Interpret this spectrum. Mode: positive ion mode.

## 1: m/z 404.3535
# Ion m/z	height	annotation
119.086	12	C9H11+
123.113	11
132.085	20
133.089	26
135.005	10
148.111	100	C10H14N+
159.120	20
166.122	19	C10H16NO+
172.120	12
197.932	10
268.983	11
283.261	37	C18H35O2+
284.263	11
291.215	10
362.913	10
380.926	11
402.312	19
404.354	82	C26H46NO2+ precursor
Annotation: Best ion formula, uncertain: C26H46NO2+. It comes off at 14.0 min.
Possible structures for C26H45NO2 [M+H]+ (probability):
  CCCCCCCCCCCCCCCC(=O)OCCN(CC)c1ccccc1 (in silico): 0.05
  CCCCCCCCCCCCCCCC(=O)OCCN(C)Cc1ccccc1 (in silico): 0.03
  not listed: 0.92

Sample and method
Organism or sample type: Streptococcus infantis
Acquired on: maXis
Run details: material: biofilm extract
Study: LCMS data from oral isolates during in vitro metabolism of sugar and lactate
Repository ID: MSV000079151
